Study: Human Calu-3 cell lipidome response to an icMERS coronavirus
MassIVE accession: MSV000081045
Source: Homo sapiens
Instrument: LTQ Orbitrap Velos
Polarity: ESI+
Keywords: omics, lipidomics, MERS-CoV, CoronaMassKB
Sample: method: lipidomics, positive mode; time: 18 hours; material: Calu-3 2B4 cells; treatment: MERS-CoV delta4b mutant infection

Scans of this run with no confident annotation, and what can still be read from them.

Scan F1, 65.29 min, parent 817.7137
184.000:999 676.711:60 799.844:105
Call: Probably PE-Cer 45:0;O2, C47H97N2O6P, as [M+H]+. This scan alone may not settle the call. (p = 0.75).
Assigned peaks: 184.000: C3H7NO6P+

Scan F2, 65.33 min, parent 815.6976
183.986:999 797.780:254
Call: Ion formula probably C47H96N2O6P+.

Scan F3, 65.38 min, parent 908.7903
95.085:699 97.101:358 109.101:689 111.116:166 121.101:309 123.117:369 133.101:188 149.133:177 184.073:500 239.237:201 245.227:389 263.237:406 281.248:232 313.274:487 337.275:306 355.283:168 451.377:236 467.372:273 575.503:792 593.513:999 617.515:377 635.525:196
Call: Fragments with one fitting formula: 149.133 C11H17+, 133.101 C10H13+, 123.117 C9H15+, 121.101 C9H13+, 111.116 C8H15+, 109.101 C8H13+, 97.101 C7H13+, 95.085 C7H11+.

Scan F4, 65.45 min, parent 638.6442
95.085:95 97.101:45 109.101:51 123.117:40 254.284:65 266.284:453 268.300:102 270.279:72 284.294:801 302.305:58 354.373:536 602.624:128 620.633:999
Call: Probably Cer 41:0;O2, C41H83NO3, as [M+H]+. (p = 0.82).
Assigned peaks: 620.633: C41H82NO2+ loss of H2O; 602.624: C41H80NO+ loss of 2 H2O; 354.373: C23H48NO+; 302.305: C18H40NO2+; 284.294: C18H38NO+; 270.279: C17H36NO+; 268.300: C18H38N+; 266.284: C18H36N+; 254.284: C17H36N+; 123.117: C9H15+; 109.101: C8H13+; 97.101: C7H13+; 95.085: C7H11+

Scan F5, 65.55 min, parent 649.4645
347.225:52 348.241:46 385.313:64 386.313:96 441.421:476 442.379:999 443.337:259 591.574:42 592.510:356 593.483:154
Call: Ion formula probably C42H64O3P+. What was isolated is the M+2 isotope of that ion.

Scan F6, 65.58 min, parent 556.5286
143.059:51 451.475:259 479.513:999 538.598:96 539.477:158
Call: Ion formula probably C34H70NO4+. This scan alone may not settle the call. Some main peaks are unassigned, so the spectrum may be mixed.

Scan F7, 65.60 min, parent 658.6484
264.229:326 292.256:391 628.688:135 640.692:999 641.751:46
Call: Ion formula C44H84NO2+; adduct and structure open. This scan alone may not settle the call. Some main peaks are unassigned, so the spectrum may be mixed.

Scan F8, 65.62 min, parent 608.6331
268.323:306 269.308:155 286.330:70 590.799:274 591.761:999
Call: Ion formula C40H82NO2+; adduct and structure open. This scan alone may not settle the call. Some main peaks are unassigned, so the spectrum may be mixed.

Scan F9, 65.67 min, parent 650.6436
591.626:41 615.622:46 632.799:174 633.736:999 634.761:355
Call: Likely inorganic or metal-containing ion. (p = 0.65)

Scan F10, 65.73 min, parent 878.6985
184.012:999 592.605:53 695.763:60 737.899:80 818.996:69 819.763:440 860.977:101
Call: A weak lead: PC 44:3, C52H98NO8P, [M+H-H2O]+. (p = 0.56)

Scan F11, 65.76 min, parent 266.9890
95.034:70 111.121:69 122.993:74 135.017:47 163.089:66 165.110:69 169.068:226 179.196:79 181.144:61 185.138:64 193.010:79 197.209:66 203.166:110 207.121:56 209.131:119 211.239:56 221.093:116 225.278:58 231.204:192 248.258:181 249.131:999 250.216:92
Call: Likely inorganic or metal-containing ion. This scan alone may not settle the call. (p = 0.78)

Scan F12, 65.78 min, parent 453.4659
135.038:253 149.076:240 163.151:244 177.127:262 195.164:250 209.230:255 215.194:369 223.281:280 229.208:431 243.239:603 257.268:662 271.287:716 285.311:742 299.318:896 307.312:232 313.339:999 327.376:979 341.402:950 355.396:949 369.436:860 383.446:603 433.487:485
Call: Ion formula probably C30H61O2+. Some main peaks are unassigned, so the spectrum may be mixed.

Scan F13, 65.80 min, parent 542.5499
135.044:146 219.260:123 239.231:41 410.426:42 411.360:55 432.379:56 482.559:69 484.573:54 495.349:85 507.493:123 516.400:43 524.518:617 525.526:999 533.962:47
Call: Ion formula probably C34H72NO3+.

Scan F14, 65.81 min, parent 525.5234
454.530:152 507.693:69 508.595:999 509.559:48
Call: Likely inorganic or metal-containing ion. (p = 0.65)

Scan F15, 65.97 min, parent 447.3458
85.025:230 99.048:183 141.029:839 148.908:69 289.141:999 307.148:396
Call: Ion formula probably C28H47O4+. Some main peaks are unassigned, so the spectrum may be mixed.

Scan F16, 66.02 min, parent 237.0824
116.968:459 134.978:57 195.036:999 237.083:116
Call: Reads as calcium adduct ion (CaC8H21O3S+). (p = 0.93)

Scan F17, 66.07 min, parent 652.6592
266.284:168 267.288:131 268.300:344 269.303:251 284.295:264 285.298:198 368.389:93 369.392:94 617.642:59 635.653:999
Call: Ion formula C42H86NO3+; adduct and structure open.

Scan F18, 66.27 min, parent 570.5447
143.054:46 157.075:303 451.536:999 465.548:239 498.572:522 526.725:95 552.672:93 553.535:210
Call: Likely inorganic or metal-containing ion. (p = 0.65)

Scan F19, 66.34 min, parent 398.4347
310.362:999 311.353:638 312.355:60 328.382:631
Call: Ion formula C26H56NO+; adduct and structure open. This scan alone may not settle the call.

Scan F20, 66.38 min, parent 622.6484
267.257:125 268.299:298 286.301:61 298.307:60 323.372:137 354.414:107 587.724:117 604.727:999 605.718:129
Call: Ion formula C41H84NO2+; adduct and structure open. This scan alone may not settle the call. Some main peaks are unassigned, so the spectrum may be mixed.

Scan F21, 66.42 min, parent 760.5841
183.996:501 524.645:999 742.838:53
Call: Ion formula C42H83NO8P+; adduct and structure open. This scan alone may not settle the call.

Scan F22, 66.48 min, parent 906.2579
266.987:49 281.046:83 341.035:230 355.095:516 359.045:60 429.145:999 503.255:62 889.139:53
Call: Likely siloxane background ion. This scan alone may not settle the call. (p = 0.93)
